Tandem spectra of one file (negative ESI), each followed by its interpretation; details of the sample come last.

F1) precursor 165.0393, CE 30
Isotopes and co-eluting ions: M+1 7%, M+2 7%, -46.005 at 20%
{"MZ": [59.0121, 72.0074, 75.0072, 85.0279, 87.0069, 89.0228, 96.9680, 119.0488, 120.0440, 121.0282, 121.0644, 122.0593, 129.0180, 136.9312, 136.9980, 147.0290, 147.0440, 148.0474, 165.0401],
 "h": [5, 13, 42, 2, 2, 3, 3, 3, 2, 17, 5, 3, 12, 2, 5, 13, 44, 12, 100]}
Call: Ion formula C5H9O6-; adduct and structure open. Retention time: 9.8 min.

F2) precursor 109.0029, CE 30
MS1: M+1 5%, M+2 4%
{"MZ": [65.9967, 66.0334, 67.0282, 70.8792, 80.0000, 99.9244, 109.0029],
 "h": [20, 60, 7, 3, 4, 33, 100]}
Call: Mass differences fit HNCO to 65.9967. Retention time: 9.9 min.

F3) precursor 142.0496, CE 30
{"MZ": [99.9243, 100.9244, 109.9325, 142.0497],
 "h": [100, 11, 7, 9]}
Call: Likely inorganic or metal-containing ion. The spectrum may be mixed. Retention time: 9.9 min.

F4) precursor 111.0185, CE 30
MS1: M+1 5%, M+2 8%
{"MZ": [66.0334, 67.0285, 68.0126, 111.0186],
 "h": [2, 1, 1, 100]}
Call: Likely formula C4H4N2O2 ([M-H]-, ion C4H3N2O2-). Retention time: 9.9 min.
Chance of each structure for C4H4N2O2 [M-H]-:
  Uracil, O=c1cc[nH]c(=O)[nH]1 0.38
  3-oxo-1,2-dihydropyrazole-4-carbaldehyde, O=Cc1c[nH][nH]c1=O 0.05
  3H-imidazole-4-carboxylic acid, O=C(O)c1c[nH]cn1 0.04
  Cellocidin, NC(=O)C#CC(N)=O 0.03
  1-oxa-6,7-diazaspiro[2.4]hept-4-en-2-one, O=C1OC12C=CNN2 0.03
  none of these 0.47
Annotated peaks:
  67.0285 = C3H3N2-
  68.0126 = C3H2NO-
  111.0186 = C4H3N2O2- (precursor)

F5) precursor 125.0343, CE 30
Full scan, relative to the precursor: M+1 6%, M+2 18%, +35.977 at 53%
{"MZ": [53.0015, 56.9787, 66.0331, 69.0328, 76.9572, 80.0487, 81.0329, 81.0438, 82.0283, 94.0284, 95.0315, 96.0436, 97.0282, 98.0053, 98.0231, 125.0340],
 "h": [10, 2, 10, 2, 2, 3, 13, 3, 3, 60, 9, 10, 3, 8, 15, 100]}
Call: Likely formula C5H6N2O2 ([M-H]-, ion C5H5N2O2-). Retention time: 9.9 min.

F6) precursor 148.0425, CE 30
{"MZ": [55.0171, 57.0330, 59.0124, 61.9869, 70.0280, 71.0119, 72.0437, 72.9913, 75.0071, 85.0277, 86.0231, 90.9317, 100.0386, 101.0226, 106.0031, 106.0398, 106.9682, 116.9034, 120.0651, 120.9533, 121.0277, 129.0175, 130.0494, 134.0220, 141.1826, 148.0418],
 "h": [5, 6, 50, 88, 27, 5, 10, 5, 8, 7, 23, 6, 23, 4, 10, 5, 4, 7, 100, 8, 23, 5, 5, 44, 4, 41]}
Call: Mass differences fit CH4S to 100.0386. Low-mass fragments fit 86.0231 C3H4NO2-, 72.0437 C3H6NO-, 70.0280 C3H4NO-, 59.0124 C2H3O2-, 57.0330 C3H5O-, 55.0171 C3H3O-. Retention time: 9.9 min.

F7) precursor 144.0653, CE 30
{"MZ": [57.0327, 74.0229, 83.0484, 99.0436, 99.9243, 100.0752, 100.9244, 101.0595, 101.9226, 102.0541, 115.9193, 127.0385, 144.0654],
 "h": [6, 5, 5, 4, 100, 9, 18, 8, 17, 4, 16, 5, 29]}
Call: Ion formula C6H10NO3-; adduct and structure open. The spectrum may be mixed. Retention time: 9.9 min.

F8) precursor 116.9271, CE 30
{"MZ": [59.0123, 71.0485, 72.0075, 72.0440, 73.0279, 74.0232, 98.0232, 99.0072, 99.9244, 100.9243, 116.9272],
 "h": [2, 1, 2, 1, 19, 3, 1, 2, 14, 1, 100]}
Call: No annotation. Retention time: 9.9 min.

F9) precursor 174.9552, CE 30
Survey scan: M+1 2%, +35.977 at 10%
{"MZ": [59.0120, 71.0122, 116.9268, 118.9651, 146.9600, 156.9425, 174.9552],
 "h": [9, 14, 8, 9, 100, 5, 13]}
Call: Likely inorganic or metal-containing ion. Retention time: 9.9 min.

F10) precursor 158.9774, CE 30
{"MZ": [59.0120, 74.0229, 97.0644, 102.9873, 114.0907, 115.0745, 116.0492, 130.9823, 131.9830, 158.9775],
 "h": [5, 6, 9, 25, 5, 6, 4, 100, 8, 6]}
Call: Reads as magnesium adduct ion (MgC3H3O6-). A better scan would help confirm this. The spectrum may be mixed. Retention time: 9.9 min.

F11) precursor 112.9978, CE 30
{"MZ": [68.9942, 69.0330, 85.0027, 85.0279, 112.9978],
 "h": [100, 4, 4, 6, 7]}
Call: Likely formula C3H2N2O3 ([M-H]-, ion C3HN2O3-). Some main peaks are unassigned, so the spectrum may be mixed. The spectrum may be mixed. Retention time: 9.9 min.

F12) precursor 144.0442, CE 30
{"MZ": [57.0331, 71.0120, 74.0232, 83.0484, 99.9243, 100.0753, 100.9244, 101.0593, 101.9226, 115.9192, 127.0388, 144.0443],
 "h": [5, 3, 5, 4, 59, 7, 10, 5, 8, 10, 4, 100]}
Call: Not annotated. The spectrum may be mixed. Retention time: 9.9 min.

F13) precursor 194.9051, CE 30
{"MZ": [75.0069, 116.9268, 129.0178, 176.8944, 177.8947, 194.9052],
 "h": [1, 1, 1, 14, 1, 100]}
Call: Likely inorganic or metal-containing ion. Retention time: 9.9 min.

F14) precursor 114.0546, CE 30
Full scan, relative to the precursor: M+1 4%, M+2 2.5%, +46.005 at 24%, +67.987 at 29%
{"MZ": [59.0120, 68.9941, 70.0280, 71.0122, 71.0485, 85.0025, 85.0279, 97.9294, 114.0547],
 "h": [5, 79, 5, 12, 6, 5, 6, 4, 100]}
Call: Likely formula C5H9NO2 ([M-H]-, ion C5H8NO2-). Retention time: 9.9 min.

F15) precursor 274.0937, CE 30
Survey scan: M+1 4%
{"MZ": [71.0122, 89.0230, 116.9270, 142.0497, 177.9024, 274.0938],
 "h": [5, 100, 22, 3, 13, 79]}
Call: Low-mass fragments fit 89.0230 C3H5O3-. Possible markers: 89.0230 (lactate). Candidate ion formulas, none certain: C11H16NO7- (63% of fragment height). Retention time: 9.9 min.

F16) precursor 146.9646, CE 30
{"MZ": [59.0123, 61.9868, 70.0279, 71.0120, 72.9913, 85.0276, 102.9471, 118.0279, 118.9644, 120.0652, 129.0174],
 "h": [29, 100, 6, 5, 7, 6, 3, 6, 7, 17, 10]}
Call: No confident match or formula. The spectrum may be mixed. Retention time: 10.0 min.

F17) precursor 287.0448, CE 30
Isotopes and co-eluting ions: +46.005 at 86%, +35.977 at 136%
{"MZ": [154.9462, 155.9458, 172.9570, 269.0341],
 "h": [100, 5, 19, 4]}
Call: Likely inorganic or metal-containing ion. Retention time: 10.0 min.

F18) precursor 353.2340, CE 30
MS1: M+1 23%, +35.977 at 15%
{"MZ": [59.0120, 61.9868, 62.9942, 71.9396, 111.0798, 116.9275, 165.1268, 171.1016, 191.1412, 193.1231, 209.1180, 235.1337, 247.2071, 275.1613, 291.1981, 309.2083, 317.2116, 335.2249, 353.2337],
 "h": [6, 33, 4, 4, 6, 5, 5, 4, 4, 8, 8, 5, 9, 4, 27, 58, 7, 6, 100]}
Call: Mass differences fit 2 H2O to 317.2116. Low-mass fragments fit 59.0120 C2H3O2-. Retention time: 10.0 min.

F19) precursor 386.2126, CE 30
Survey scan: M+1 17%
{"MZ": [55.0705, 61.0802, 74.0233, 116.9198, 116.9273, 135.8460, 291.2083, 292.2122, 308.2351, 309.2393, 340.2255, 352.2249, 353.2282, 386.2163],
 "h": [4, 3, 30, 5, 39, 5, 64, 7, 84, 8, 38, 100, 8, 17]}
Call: Mass differences fit H2S to 352.2249. Low-mass fragments fit 74.0233 C2H4NO2-. Possible markers: 74.0233 (glycinate). Retention time: 10.0 min.

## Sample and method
Sample origin: Mus musculus
Mass spectrometer: Thermo Q Exactive Orbitrap
Study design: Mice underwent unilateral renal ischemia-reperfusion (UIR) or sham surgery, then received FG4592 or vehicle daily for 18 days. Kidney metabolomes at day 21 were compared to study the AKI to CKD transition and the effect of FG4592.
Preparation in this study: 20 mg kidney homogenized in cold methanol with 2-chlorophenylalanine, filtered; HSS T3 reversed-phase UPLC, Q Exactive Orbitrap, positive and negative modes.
Run details: strain: C57BL/6; material: kidney; time: day 21 after surgery; method: negative mode; treatment: unilateral ischemia-reperfusion (UIR)
Title: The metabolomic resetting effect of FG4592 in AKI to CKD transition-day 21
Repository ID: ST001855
